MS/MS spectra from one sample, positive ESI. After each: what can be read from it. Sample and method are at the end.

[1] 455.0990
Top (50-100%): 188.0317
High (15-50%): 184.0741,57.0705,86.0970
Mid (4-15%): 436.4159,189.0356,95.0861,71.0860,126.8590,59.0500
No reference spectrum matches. No formula scored well. Low-mass fragments fit 95.0861 C7H11+, 86.0970 C5H12N+, 71.0860 C5H11+, 59.0500 C3H7O+, 57.0705 C4H9+. It comes off at 9.1 min.

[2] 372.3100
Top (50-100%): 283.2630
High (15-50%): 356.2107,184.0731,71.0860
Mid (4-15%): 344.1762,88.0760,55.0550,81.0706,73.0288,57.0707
Ion formula probably C21H42NO4+. A better scan would help confirm this. (p = 0.70). It comes off at 9.0 min.
Annotated peaks: 55.0550: C4H7+; 57.0707: C4H9+; 71.0860: C5H11+; 73.0288: C3H5O2+; 81.0706: C6H9+; 88.0760: C4H10NO+; 283.2630: C18H35O2+ (C3H7NO2 lost)

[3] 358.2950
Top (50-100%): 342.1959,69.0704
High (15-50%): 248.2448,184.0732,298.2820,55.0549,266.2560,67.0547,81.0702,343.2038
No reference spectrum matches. No formula scored well. Low-mass fragments fit 81.0702 C6H9+, 69.0704 C5H9+, 67.0547 C5H7+, 55.0549 C4H7+. It comes off at 9.0 min.

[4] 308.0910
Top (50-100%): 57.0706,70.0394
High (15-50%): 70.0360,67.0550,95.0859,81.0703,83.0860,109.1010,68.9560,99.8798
Ion formula probably C18H14NO4+. A better scan would help confirm this. It comes off at 9.0 min.

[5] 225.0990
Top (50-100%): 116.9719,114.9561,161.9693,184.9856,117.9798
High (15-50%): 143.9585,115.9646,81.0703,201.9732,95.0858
Likely inorganic or metal-containing ion. A better scan would help confirm this. (p = 0.78). It comes off at 9.0 min.

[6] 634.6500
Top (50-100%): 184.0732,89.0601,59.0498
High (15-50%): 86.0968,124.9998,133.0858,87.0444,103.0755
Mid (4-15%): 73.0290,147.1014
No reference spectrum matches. No formula scored well. Low-mass fragments fit 89.0601 C4H9O2+, 87.0444 C4H7O2+, 86.0968 C5H12N+, 73.0290 C3H5O2+, 59.0498 C3H7O+. It comes off at 9.0 min.

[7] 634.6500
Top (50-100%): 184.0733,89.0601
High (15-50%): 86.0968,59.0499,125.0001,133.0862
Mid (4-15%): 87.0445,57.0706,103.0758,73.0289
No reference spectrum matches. No formula scored well. Low-mass fragments fit 89.0601 C4H9O2+, 87.0445 C4H7O2+, 86.0968 C5H12N+, 73.0289 C3H5O2+, 59.0499 C3H7O+, 57.0706 C4H9+. It comes off at 9.0 min.

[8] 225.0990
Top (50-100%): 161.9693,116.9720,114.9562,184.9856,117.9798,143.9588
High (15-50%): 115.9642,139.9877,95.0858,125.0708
Likely inorganic or metal-containing ion. A better scan would help confirm this. (p = 0.78). It comes off at 9.1 min.

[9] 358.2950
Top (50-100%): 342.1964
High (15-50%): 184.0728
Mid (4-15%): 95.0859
Ion formula C20H40NO4+; adduct and structure open. A better scan would help confirm this. It comes off at 9.0 min.

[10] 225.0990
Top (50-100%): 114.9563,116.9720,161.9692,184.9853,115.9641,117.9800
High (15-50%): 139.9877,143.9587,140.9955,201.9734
Likely inorganic or metal-containing ion. A better scan would help confirm this. (p = 0.78). It comes off at 9.0 min.

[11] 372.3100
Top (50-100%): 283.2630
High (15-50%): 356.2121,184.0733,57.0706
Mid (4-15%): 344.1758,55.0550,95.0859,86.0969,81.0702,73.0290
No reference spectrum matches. No formula scored well. Low-mass fragments fit 95.0859 C7H11+, 86.0969 C5H12N+, 81.0702 C6H9+, 73.0290 C3H5O2+, 57.0706 C4H9+, 55.0550 C4H7+. It comes off at 9.0 min.

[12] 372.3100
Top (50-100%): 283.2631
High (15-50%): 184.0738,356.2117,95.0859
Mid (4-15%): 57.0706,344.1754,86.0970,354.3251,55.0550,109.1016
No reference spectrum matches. No formula scored well. Low-mass fragments fit 109.1016 C8H13+, 95.0859 C7H11+, 86.0970 C5H12N+, 57.0706 C4H9+, 55.0550 C4H7+. It comes off at 9.0 min.

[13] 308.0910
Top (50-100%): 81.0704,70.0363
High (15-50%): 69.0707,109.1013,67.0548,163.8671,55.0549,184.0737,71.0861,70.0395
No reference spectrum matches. No formula scored well. Low-mass fragments fit 109.1013 C8H13+, 81.0704 C6H9+, 71.0861 C5H11+, 69.0707 C5H9+, 67.0548 C5H7+, 55.0549 C4H7+. It comes off at 9.0 min.

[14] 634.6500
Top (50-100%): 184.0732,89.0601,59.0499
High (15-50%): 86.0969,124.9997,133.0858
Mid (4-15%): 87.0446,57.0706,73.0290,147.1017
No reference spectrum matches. No formula scored well. Low-mass fragments fit 89.0601 C4H9O2+, 87.0446 C4H7O2+, 86.0969 C5H12N+, 73.0290 C3H5O2+, 59.0499 C3H7O+, 57.0706 C4H9+. It comes off at 9.0 min.

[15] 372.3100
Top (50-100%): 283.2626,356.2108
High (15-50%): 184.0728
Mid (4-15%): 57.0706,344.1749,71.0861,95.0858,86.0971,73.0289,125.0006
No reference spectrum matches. No formula scored well. Low-mass fragments fit 95.0858 C7H11+, 86.0971 C5H12N+, 73.0289 C3H5O2+, 71.0861 C5H11+, 57.0706 C4H9+. It comes off at 9.0 min.

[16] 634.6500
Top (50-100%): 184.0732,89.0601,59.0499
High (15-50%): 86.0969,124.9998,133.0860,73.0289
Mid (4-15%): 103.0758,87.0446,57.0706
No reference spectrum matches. No formula scored well. Low-mass fragments fit 89.0601 C4H9O2+, 87.0446 C4H7O2+, 86.0969 C5H12N+, 73.0289 C3H5O2+, 59.0499 C3H7O+, 57.0706 C4H9+. It comes off at 9.0 min.

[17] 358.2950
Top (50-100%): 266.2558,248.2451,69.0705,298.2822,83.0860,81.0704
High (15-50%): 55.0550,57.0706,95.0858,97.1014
Ion formula C20H40NO4+; adduct and structure open. A better scan would help confirm this. (p = 0.91). It comes off at 9.1 min.
Annotated peaks: 55.0550: C4H7+; 57.0706: C4H9+; 69.0705: C5H9+; 81.0704: C6H9+; 83.0860: C6H11+; 95.0858: C7H11+; 97.1014: C7H13+

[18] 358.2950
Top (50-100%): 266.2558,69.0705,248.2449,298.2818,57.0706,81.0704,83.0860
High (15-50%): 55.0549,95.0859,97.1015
Ion formula C20H40NO4+; adduct and structure open. A better scan would help confirm this. (p = 0.93). It comes off at 9.0 min.
Annotated peaks: 55.0549: C4H7+; 57.0706: C4H9+; 69.0705: C5H9+; 81.0704: C6H9+; 83.0860: C6H11+; 95.0859: C7H11+; 97.1015: C7H13+

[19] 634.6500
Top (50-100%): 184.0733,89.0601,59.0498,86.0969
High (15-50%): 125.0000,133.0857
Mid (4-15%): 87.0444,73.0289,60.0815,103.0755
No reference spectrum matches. No formula scored well. Low-mass fragments fit 89.0601 C4H9O2+, 87.0444 C4H7O2+, 86.0969 C5H12N+, 73.0289 C3H5O2+, 60.0815 C3H10N+, 59.0498 C3H7O+. It comes off at 9.1 min.

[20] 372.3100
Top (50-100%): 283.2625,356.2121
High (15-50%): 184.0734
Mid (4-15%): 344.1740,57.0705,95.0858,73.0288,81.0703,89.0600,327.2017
Ion formula probably C21H42NO4+. (p = 0.72). It comes off at 9.0 min.
Annotated peaks: 57.0705: C4H9+; 73.0288: C3H5O2+; 81.0703: C6H9+; 95.0858: C7H11+; 283.2625: C18H35O2+ (C3H7NO2 lost)

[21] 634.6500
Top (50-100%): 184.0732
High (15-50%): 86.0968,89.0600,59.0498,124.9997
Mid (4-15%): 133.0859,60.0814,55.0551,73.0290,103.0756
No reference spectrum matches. No formula scored well. Low-mass fragments fit 89.0600 C4H9O2+, 86.0968 C5H12N+, 59.0498 C3H7O+. It comes off at 9.1 min.

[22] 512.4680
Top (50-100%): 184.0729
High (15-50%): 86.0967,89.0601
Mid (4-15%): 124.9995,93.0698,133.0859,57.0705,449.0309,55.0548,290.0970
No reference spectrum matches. No formula scored well. Low-mass fragments fit 89.0601 C4H9O2+, 86.0967 C5H12N+, 57.0705 C4H9+, 55.0548 C4H7+. It comes off at 9.0 min.

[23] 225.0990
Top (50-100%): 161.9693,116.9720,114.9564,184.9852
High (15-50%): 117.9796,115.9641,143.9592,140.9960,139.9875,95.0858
Likely inorganic or metal-containing ion. A better scan would help confirm this. (p = 0.78). It comes off at 9.0 min.

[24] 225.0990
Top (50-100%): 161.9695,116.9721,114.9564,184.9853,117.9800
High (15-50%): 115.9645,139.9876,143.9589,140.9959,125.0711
Likely inorganic or metal-containing ion. A better scan would help confirm this. (p = 0.78). It comes off at 9.1 min.

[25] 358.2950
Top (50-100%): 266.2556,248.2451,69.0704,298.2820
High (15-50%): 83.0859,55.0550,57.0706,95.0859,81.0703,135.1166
Ion formula C20H40NO4+; adduct and structure open. A better scan would help confirm this. (p = 0.91). It comes off at 9.1 min.
Annotated peaks: 55.0550: C4H7+; 57.0706: C4H9+; 69.0704: C5H9+; 81.0703: C6H9+; 83.0859: C6H11+; 95.0859: C7H11+; 135.1166: C10H15+

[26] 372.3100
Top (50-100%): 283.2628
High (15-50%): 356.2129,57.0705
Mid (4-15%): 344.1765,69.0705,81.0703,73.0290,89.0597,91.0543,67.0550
Ion formula probably C21H42NO4+. A better scan would help confirm this. (p = 0.70). It comes off at 9.1 min.
Annotated peaks: 57.0705: C4H9+; 67.0550: C5H7+; 69.0705: C5H9+; 73.0290: C3H5O2+; 81.0703: C6H9+; 91.0543: C7H7+; 283.2628: C18H35O2+ (C3H7NO2 lost)

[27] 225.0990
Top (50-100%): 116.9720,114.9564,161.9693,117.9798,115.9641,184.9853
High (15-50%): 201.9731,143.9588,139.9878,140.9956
Likely inorganic or metal-containing ion. A better scan would help confirm this. (p = 0.78). It comes off at 9.0 min.

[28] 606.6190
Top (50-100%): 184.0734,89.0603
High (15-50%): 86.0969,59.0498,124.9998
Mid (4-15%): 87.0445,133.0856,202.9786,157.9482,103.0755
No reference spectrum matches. No formula scored well. Low-mass fragments fit 89.0603 C4H9O2+, 87.0445 C4H7O2+, 86.0969 C5H12N+, 59.0498 C3H7O+. It comes off at 9.0 min.

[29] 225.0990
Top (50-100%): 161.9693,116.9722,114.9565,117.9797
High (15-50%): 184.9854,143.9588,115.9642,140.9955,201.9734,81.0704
Likely inorganic or metal-containing ion. A better scan would help confirm this. (p = 0.78). It comes off at 9.0 min.

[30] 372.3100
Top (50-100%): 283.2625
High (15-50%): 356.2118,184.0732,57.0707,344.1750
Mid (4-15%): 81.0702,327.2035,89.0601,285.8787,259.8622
Ion formula probably C21H42NO4+. (p = 0.72). It comes off at 9.1 min.
Annotated peaks: 57.0707: C4H9+; 81.0702: C6H9+; 283.2625: C18H35O2+ (C3H7NO2 lost)

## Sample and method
Source: Papio
Instrument: Q Exactive
Preparation in this study: Baboon blood extracts; polar-C18 column, 12.5 min run, positive mode PRM on Q Exactive Plus.
Method: polar-C18, positive PRM, Q Exactive Plus
Material: blood
Study: Massive UTEP BB Pos PRM 04192019
